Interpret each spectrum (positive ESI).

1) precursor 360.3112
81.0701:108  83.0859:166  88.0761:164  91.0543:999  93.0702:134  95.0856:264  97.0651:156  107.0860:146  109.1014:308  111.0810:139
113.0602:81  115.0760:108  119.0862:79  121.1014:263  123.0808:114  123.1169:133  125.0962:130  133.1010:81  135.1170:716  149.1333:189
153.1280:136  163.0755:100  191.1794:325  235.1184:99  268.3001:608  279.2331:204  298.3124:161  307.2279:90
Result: Ion formula probably C20H42NO4+. RT 570 s.
Peaks:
- 81.0701: C6H9+
- 83.0859: C6H11+
- 88.0761: C4H10NO+
- 91.0543: C7H7+
- 93.0702: C7H9+
- 95.0856: C7H11+
- 97.0651: C6H9O+
- 107.0860: C8H11+
- 109.1014: C8H13+
- 111.0810: C7H11O+
- 113.0602: C6H9O2+
- 115.0760: C6H11O2+
- 119.0862: C9H11+
- 121.1014: C9H13+
- 123.0808: C8H11O+
- 123.1169: C9H15+
- 125.0962: C8H13O+
- 133.1010: C10H13+
- 135.1170: C10H15+
- 149.1333: C11H17+
- 153.1280: C10H17O+
- 191.1794: C14H23+
- 268.3001: C18H38N+ (C2H4O4 lost)
- 279.2331: C18H31O2+ (C2H11NO2 lost)

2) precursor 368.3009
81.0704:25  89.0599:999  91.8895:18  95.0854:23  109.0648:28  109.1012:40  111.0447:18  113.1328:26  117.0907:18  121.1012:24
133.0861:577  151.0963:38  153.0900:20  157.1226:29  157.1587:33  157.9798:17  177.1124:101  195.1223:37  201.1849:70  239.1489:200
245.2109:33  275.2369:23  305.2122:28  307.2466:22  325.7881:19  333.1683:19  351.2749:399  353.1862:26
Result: [M+NH4]+ of C18H38O6; best candidate, uncertain: 3,6,9,12,15-Pentaoxatricosan-1-ol, CCCCCCCCOCCOCCOCCOCCOCCO. Likely class: Organooxygen compounds. RT 569 s.
Possible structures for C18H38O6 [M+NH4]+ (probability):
- 3,6,9,12,15-Pentaoxatricosan-1-ol, CCCCCCCCOCCOCCOCCOCCOCCO: 0.69
- not listed: 0.31
Peaks:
- 89.0599: C4H9O2+
- 109.1012: C8H13+
- 133.0861: C6H13O3+
- 177.1124: C8H17O4+
- 201.1849: C12H25O2+
- 239.1489: C10H23O6+
- 351.2749: C18H39O6+ (NH3 lost)

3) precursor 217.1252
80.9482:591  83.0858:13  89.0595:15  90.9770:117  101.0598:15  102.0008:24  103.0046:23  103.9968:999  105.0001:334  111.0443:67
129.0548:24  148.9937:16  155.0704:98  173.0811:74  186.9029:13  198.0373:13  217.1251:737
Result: Unknown. RT 558 s.

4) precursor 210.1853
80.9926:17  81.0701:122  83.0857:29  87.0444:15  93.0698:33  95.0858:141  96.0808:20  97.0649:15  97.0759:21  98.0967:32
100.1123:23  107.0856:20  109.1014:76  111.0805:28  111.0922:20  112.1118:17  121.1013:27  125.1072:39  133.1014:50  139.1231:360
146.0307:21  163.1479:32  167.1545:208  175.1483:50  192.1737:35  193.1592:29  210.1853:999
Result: Ion formula probably C13H24NO+. RT 552 s.

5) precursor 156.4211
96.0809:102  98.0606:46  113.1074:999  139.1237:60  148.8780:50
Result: Unassigned. RT 569 s.

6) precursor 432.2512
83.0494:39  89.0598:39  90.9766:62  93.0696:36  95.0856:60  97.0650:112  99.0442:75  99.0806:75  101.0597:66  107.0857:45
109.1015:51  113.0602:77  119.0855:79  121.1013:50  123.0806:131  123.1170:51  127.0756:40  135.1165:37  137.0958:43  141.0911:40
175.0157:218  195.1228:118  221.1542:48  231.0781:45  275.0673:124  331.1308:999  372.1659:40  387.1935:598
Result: Neutral losses: C2H7N to 387.1935. Low-mass fragments fit 123.1170 C9H15+, 123.0806 C8H11O+, 119.0855 C9H11+, 113.0602 C6H9O2+, 109.1015 C8H13+, 101.0597 C5H9O2+, 99.0806 C6H11O+, 99.0442 C5H7O2+, 97.0650 C6H9O+, 95.0856 C7H11+. Tentative formulas, best first: C21H39NO6P+ (score 0.37, explains 96%). RT 567 s.

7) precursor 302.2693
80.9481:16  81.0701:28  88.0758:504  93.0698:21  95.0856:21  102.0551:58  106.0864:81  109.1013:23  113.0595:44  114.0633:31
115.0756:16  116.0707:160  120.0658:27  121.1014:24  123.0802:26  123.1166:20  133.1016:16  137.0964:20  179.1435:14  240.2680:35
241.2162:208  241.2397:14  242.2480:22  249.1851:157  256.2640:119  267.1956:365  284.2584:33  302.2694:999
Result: Tentatively CCCCCCCCCCCCCNC(C(=O)O)C(C)O or a related isomer (C17H35NO3, [M+H]+). RT 546 s.
Possible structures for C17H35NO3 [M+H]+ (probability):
- CCCCCCCCCCCCCNC(C(=O)O)C(C)O: 0.50
- N,N-bis(2-hydroxyethyl)tridecanamide, CCCCCCCCCCCCC(=O)N(CCO)CCO: 0.22
- 3-hydroxy-2-(tetradecylamino)propanoic acid, CCCCCCCCCCCCCCNC(CO)C(=O)O: 0.03
- not listed: 0.25
Peaks:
- 81.0701: C6H9+
- 88.0758: C4H10NO+
- 93.0698: C7H9+
- 95.0856: C7H11+
- 102.0551: C4H8NO2+
- 106.0864: C4H12NO2+
- 109.1013: C8H13+
- 113.0595: C6H9O2+
- 116.0707: C5H10NO2+
- 120.0658: C4H10NO3+
- 121.1014: C9H13+
- 123.0802: C8H11O+
- 123.1166: C9H15+
- 137.0964: C9H13O+
- 240.2680: C16H34N+ (CH2O3 lost)
- 241.2162: C15H29O2+ (C2H7NO lost)
- 242.2480: C15H32NO+ (C2H4O2 lost)
- 256.2640: C16H34NO+ (CH2O2 lost)
- 284.2584: C17H34NO2+ (H2O lost)
- 302.2694: precursor

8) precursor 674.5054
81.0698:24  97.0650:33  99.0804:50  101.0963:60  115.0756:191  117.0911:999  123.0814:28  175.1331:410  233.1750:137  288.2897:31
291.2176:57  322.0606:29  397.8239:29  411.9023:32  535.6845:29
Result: [M+NH4]+ of C33H68O12, probably PPG (11), CC(O)COC(C)COC(C)COC(C)COC(C)COC(C)COC(C)COC(C)COC(C)COC(C)COC(C)CO. Likely class: Organooxygen compounds. RT 566 s.
Possible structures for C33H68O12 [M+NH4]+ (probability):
- PPG (11), CC(O)COC(C)COC(C)COC(C)COC(C)COC(C)COC(C)COC(C)COC(C)COC(C)COC(C)CO: 0.71
- not listed: 0.29
Peaks:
- 99.0804: C6H11O+
- 101.0963: C6H13O+
- 115.0756: C6H11O2+
- 117.0911: C6H13O2+
- 175.1331: C9H19O3+
- 233.1750: C12H25O4+
- 291.2176: C15H31O5+

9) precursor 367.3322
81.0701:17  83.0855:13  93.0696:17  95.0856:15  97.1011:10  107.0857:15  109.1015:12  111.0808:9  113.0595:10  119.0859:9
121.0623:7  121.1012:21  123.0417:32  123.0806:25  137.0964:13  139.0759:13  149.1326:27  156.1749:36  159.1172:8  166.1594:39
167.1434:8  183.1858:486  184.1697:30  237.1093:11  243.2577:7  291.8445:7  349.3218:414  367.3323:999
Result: [M+H]+ of C22H42N2O2, probably 1,13-diazacyclotetracosane-2,14-dione, O=C1CCCCCCCCCCNC(=O)CCCCCCCCCCN1. RT 558 s.
Possible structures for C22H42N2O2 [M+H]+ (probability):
- 1,13-diazacyclotetracosane-2,14-dione, O=C1CCCCCCCCCCNC(=O)CCCCCCCCCCN1: 0.76
- not listed: 0.24
Peaks:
- 121.1012: C9H13+
- 123.0806: C8H11O+
- 149.1326: C11H17+
- 156.1749: C10H22N+
- 166.1594: C11H20N+
- 183.1858: C11H23N2+
- 184.1697: C11H22NO+
- 349.3218: C22H41N2O+ (H2O lost)
- 367.3323: precursor

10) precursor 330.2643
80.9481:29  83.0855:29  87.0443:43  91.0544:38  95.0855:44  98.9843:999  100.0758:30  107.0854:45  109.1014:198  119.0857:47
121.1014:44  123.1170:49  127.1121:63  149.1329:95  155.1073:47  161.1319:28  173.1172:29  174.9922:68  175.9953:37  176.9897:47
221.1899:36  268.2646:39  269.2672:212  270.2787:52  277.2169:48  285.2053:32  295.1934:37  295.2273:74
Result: Ion C18H36NO4+, likely [M+NH4]+ of C18H32O4; structure open. Much of the strong signal is not assigned to this ion. RT 554 s.

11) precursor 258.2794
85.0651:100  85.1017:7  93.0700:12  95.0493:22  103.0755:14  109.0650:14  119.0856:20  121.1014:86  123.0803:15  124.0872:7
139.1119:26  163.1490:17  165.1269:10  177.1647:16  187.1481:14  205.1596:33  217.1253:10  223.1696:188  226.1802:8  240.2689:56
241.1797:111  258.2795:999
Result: Neutral losses: H2O to 240.2689. RT 558 s.

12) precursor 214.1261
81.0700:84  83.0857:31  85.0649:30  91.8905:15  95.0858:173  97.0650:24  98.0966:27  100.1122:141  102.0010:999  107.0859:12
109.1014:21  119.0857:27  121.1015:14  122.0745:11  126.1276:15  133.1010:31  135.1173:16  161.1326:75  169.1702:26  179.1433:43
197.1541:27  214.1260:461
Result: [M+H]+ of C11H19NOS, probably Octhilinone, CCCCCCCCn1sccc1=O. RT 564 s.
Possible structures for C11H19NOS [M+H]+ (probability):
- Octhilinone, CCCCCCCCn1sccc1=O: 0.90
- not listed: 0.10
Peaks:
- 81.0700: C6H9+
- 95.0858: C7H11+
- 100.1122: C6H14N+
- 102.0010: C3H4NOS+
- 214.1260: precursor

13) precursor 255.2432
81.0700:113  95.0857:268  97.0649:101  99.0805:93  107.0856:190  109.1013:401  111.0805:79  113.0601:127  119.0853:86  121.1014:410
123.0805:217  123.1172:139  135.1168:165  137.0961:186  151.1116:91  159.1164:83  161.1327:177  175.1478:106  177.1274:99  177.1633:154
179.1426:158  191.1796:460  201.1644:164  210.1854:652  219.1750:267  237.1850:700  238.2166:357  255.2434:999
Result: Ion formula probably C15H31N2O+. This spectrum alone may not be enough to confirm it. RT 553 s.
Peaks:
- 81.0700: C6H9+
- 95.0857: C7H11+
- 97.0649: C6H9O+
- 99.0805: C6H11O+
- 107.0856: C8H11+
- 109.1013: C8H13+
- 111.0805: C7H11O+
- 119.0853: C9H11+
- 121.1014: C9H13+
- 123.0805: C8H11O+
- 123.1172: C9H15+
- 135.1168: C10H15+
- 137.0961: C9H13O+
- 177.1633: C13H21+ (C2H10N2O lost)
- 191.1796: C14H23+ (CH8N2O lost)
- 210.1854: C13H24NO+ (C2H7N lost)
- 238.2166: C15H28NO+ (NH3 lost)
- 255.2434: precursor

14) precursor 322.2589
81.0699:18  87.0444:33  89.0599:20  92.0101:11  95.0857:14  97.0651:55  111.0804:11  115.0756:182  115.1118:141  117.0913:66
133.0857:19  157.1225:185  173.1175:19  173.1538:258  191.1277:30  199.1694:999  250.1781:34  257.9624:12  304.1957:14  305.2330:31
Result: Tentative formulas, best first: C16H36NO5+ (score 0.63, explains 76%). The first would be C16H32O5 as [M+NH4]+. Assuming C16H36NO5+: assigned ions: 173.1538 C10H21O2+, 157.1225 C9H17O2+, 117.0913 C6H13O2+, 115.1118 C7H15O+, 115.0756 C6H11O2+, 97.0651 C6H9O+. RT 562 s.

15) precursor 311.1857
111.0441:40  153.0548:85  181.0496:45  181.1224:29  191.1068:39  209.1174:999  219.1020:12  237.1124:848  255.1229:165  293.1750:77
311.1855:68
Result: Ion formula probably C17H27O5+. RT 549 s.
Peaks:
- 153.0548: C8H9O3+
- 181.0496: C9H9O4+
- 209.1174: C12H17O3+
- 237.1124: C13H17O4+ (C4H10O lost)
- 255.1229: C13H19O5+ (C4H8 lost)
- 293.1750: C17H25O4+ (H2O lost)
- 311.1855: precursor

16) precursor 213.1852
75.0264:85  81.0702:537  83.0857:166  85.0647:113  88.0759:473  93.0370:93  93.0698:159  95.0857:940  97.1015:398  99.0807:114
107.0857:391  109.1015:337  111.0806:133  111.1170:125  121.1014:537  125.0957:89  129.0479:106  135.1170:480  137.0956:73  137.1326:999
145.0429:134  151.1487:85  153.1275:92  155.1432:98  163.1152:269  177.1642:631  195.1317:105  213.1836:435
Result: Ion C13H25O2+, likely [M+H]+ of C13H24O2; structure open. RT 554 s.
Peaks:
- 81.0702: C6H9+
- 83.0857: C6H11+
- 85.0647: C5H9O+
- 93.0698: C7H9+
- 95.0857: C7H11+
- 97.1015: C7H13+
- 99.0807: C6H11O+
- 107.0857: C8H11+
- 109.1015: C8H13+
- 111.0806: C7H11O+
- 111.1170: C8H15+
- 125.0957: C8H13O+ (C5H12O lost)
- 135.1170: C10H15+ (C3H10O2 lost)
- 137.1326: C10H17+ (C3H8O2 lost)
- 151.1487: C11H19+ (C2H6O2 lost)
- 153.1275: C10H17O+ (C3H8O lost)
- 155.1432: C10H19O+ (C3H6O lost)
- 177.1642: C13H21+ (2 H2O lost)
- 213.1836: precursor

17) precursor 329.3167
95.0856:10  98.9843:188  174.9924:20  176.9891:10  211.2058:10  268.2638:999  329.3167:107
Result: Tentatively N,N-dimethyl-3-(tetradecanoylamino)propan-1-amine oxide, CCCCCCCCCCCCCC(=O)NCCC[N+](C)(C)[O-] or a related isomer (C19H40N2O2, [M+H]+). Likely class: Fatty Acyls. RT 555 s.
Possible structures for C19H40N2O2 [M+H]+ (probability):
- N,N-dimethyl-3-(tetradecanoylamino)propan-1-amine oxide, CCCCCCCCCCCCCC(=O)NCCC[N+](C)(C)[O-]: 0.57
- not listed: 0.43
Peaks:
- 268.2638: C17H34NO+ (C2H7NO lost)
- 329.3167: precursor

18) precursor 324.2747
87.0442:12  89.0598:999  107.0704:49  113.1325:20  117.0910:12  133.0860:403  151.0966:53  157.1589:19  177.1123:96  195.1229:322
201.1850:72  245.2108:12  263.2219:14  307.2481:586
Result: [M+NH4]+ of C16H34O5, probably CCCCCCCCOCCOCCOCCOCCO. Likely class: Organooxygen compounds. RT 567 s.
Possible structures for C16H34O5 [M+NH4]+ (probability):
- CCCCCCCCOCCOCCOCCOCCO: 0.71
- not listed: 0.29
Peaks:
- 89.0598: C4H9O2+ (piece *CCOCCO)
- 107.0704: C4H11O3+ (piece *OCCOCCO)
- 133.0860: C6H13O3+ (piece *CCOCCOCCO)
- 151.0966: C6H15O4+ (piece *OCCOCCOCCO)
- 177.1123: C8H17O4+ (piece *CCOCCOCCOCCO)
- 195.1229: C8H19O5+ (piece *OCCOCCOCCOCCO)
- 307.2481: C16H35O5+ (NH3 lost)

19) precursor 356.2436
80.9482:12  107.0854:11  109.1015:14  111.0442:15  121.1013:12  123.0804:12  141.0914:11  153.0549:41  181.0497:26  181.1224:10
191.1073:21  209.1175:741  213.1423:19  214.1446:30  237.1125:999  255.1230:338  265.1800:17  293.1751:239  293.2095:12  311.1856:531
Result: Ion C19H34NO5+, likely [M+NH4]+ of C19H30O5; structure open. RT 549 s.
Peaks:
- 153.0549: C8H9O3+
- 209.1175: C12H17O3+
- 255.1230: C13H19O5+
- 293.1751: C17H25O4+ (C2H9NO lost)
- 311.1856: C17H27O5+ (C2H7N lost)

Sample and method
Source given for the study: Ocean Environmental Samples
Mass spectrometer: Q Exactive
Method: Q Exactive LC-MS
Study: 220420 PlumesBlooms EnvMetabOrbi
Tags: Ocean
Accession: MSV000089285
